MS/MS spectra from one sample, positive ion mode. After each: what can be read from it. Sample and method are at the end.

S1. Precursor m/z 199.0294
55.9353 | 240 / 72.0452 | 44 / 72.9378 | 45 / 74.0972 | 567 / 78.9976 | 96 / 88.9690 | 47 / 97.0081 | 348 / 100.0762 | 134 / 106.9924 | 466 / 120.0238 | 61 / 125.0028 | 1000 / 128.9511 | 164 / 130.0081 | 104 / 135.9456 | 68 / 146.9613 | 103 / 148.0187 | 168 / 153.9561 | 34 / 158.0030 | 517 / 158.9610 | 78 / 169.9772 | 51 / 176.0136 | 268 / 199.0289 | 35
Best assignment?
Unassigned. Elutes at 651 s.

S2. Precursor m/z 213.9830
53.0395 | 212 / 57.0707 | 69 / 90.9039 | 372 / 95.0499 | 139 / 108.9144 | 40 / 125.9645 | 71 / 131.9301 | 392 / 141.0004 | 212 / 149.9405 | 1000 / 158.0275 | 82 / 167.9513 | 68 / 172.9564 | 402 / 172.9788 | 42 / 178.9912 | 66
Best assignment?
Reads as inorganic or metal-containing ion. This scan alone may not settle the call. Elutes at 642 s.

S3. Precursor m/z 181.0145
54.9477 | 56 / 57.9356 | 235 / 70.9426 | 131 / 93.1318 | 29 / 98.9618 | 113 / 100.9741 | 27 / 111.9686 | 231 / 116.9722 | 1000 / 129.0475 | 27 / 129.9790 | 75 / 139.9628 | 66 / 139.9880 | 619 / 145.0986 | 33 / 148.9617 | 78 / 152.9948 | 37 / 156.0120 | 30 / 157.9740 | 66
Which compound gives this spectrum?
Reads as inorganic or metal-containing ion. Elutes at 657 s.

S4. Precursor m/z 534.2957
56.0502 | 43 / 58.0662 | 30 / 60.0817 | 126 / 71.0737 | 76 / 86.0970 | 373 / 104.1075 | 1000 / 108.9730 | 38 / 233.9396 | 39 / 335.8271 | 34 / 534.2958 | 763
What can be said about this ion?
Probably LPC 16:0, C24H50NO7P, as [M+K]+. This scan alone may not settle the call. Elutes at 650 s.
Assigned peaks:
- 56.0502: C3H6N+
- 60.0817: C3H10N+
- 86.0970: C5H12N+
- 104.1075: C5H14NO+
- 534.2958: C24H50KNO7P+ precursor

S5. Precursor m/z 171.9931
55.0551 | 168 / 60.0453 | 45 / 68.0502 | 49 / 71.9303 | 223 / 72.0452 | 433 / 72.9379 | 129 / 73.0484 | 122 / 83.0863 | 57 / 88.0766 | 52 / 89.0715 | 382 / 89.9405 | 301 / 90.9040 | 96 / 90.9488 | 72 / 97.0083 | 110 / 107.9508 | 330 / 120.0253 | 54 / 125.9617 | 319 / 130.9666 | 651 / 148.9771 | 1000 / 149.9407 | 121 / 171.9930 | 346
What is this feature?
Reads as inorganic or metal-containing ion. Elutes at 645 s.

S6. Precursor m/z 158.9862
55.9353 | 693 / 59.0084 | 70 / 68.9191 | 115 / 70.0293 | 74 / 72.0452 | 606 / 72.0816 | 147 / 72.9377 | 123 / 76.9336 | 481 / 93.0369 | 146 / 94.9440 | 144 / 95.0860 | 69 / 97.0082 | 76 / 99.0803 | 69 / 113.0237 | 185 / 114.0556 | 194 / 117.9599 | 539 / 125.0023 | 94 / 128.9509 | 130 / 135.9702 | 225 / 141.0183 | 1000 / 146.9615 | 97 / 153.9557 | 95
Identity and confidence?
Unknown. Elutes at 642 s.

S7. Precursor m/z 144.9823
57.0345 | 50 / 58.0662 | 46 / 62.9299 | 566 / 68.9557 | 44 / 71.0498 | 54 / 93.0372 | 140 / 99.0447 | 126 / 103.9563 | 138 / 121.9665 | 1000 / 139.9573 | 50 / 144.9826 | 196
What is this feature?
Reads as inorganic or metal-containing ion. Elutes at 635 s.

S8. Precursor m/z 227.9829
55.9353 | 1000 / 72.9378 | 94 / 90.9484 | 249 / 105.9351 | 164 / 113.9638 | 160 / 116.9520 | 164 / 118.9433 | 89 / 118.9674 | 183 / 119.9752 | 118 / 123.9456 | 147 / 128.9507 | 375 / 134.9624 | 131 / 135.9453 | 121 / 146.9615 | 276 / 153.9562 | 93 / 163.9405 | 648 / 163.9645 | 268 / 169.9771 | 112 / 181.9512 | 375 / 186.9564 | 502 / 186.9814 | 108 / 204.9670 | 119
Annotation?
Reads as inorganic or metal-containing ion. Elutes at 635 s.

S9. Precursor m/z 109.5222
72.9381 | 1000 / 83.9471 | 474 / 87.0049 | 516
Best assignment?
Reads as inorganic or metal-containing ion. Elutes at 637 s.

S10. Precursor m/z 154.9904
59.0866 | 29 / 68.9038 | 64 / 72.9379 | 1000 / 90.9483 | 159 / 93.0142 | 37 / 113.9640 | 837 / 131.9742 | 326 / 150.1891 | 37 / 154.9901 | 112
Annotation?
Reads as inorganic or metal-containing ion. Elutes at 636 s.

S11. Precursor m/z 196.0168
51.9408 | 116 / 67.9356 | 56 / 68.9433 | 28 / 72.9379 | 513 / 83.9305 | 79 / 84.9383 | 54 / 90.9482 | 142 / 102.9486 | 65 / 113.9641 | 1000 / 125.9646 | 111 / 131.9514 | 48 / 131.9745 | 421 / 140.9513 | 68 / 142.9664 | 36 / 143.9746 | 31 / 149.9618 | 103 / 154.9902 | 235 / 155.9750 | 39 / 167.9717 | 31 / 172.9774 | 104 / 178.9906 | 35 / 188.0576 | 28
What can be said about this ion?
Reads as inorganic or metal-containing ion. Elutes at 653 s.

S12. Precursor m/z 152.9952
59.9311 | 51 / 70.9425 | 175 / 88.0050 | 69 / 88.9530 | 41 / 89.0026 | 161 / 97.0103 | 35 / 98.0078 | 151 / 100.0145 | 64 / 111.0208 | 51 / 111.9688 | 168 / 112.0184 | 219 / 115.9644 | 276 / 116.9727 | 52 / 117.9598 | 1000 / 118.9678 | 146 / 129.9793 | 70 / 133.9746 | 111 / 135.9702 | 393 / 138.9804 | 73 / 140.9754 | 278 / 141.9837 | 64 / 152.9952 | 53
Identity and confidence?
Reads as inorganic or metal-containing ion. Elutes at 644 s.

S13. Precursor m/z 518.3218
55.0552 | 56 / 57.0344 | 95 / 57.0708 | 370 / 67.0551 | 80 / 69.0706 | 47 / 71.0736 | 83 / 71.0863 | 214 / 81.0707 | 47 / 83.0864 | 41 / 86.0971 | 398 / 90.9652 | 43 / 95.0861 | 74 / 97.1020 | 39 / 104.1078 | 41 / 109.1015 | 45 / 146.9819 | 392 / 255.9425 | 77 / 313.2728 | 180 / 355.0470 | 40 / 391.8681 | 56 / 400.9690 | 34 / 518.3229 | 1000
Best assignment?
Probably PC O-16:0, C24H50NO7P, as [M+Na]+. Elutes at 637 s.
Assigned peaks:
- 55.0552: C4H7+
- 57.0344: C3H5O+
- 57.0708: C4H9+
- 67.0551: C5H7+
- 69.0706: C5H9+
- 71.0863: C5H11+
- 81.0707: C6H9+
- 83.0864: C6H11+
- 86.0971: C5H12N+
- 95.0861: C7H11+
- 97.1020: C7H13+
- 104.1078: C5H14NO+
- 109.1015: C8H13+
- 146.9819: C2H5NaO4P+
- 518.3229: C24H50NNaO7P+ precursor

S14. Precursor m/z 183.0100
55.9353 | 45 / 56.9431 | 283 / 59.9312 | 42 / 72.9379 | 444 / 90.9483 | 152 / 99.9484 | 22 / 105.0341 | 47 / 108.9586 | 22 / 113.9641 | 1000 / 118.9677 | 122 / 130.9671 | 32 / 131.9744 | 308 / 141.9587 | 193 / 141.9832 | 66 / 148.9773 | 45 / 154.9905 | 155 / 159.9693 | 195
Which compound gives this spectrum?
Reads as inorganic or metal-containing ion. Elutes at 647 s.

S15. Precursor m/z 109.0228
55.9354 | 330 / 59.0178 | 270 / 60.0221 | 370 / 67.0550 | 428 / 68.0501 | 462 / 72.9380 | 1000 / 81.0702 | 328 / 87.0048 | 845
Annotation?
Reads as inorganic or metal-containing ion. This scan alone may not settle the call. Elutes at 655 s.

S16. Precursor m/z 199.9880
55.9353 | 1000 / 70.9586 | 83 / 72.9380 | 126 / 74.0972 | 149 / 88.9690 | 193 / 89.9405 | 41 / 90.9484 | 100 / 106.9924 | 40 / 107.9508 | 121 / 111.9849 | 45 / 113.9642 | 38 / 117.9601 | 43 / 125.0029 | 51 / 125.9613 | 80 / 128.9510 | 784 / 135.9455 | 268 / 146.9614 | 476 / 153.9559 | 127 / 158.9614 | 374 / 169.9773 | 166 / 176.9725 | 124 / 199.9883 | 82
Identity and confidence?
Reads as inorganic or metal-containing ion. Elutes at 636 s.

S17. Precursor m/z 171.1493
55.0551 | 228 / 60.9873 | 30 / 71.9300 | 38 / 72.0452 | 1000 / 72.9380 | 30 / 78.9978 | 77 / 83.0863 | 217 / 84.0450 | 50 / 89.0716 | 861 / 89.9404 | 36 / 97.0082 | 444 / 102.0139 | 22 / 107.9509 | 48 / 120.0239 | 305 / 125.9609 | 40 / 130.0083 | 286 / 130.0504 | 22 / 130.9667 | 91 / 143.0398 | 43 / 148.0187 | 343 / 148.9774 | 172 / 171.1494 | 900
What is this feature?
Ion C9H19N2O+, likely [M+H]+ of C9H18N2O; structure open. Elutes at 637 s.
Structure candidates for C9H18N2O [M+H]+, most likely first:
- 3-Cyclohexyl-1,1-dimethylurea, CN(C)C(=O)NC1CCCCC1 43%
- something else 57%
Assigned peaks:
- 55.0551: C4H7+
- 72.0452: C3H6NO+ (C6H13N lost)
- 83.0863: C6H11+ (C3H8N2O lost)
- 84.0450: C4H6NO+ (C5H13N lost)
- 89.0716: C3H9N2O+ (C6H10 lost)
- 171.1494: C9H19N2O+ precursor

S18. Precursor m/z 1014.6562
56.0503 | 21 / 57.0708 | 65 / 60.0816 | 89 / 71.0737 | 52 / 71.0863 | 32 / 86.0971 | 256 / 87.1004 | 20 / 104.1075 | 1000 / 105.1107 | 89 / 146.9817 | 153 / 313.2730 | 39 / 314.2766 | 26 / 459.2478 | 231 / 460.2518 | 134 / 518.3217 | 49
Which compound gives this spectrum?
Composition C48H100N2NaO14P2+; not identified further. The selected precursor is its M+1 isotope peak. Elutes at 650 s.

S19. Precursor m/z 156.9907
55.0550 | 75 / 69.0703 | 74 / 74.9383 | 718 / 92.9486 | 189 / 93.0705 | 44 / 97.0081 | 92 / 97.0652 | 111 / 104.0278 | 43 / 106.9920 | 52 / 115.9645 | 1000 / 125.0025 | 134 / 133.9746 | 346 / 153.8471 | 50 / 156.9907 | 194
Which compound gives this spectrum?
Reads as inorganic or metal-containing ion. Elutes at 655 s.

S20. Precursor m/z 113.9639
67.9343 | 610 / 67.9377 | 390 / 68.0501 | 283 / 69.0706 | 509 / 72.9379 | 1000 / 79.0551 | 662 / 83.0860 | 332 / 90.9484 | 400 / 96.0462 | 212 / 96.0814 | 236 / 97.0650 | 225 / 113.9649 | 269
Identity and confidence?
Likely iron adduct ion: FeC2H4NO+. Elutes at 639 s.

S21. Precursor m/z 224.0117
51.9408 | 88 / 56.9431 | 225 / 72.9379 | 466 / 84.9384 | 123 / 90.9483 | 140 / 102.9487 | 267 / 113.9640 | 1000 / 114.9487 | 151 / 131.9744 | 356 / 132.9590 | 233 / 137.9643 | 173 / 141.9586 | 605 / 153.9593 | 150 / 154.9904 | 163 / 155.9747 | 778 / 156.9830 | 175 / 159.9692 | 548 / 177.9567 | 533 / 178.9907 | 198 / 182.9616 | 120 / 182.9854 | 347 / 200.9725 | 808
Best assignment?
Reads as inorganic or metal-containing ion. Elutes at 646 s.

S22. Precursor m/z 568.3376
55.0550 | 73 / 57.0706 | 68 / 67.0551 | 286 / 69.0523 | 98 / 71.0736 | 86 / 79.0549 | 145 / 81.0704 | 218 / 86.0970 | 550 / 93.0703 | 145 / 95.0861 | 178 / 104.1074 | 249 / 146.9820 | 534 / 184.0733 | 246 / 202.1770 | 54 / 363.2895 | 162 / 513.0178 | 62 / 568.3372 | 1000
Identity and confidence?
Ion C28H52NNaO7P+, likely [M+Na]+ of C28H52NO7P; structure open. Class: Glycerophospholipids. Elutes at 635 s.
Assigned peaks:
- 55.0550: C4H7+
- 57.0706: C4H9+
- 67.0551: C5H7+
- 79.0549: C6H7+
- 81.0704: C6H9+
- 86.0970: C5H12N+
- 93.0703: C7H9+
- 95.0861: C7H11+
- 104.1074: C5H14NO+
- 146.9820: C2H5NaO4P+
- 568.3372: C28H52NNaO7P+ precursor

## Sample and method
Acquired on: Q Exactive
Preparation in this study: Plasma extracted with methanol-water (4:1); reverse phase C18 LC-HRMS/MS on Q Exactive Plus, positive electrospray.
Method: C18 positive, Q Exactive Plus
Run type: pooled QC
Study: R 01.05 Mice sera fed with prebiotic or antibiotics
Tags: C57Bl/6, Mice, plasma
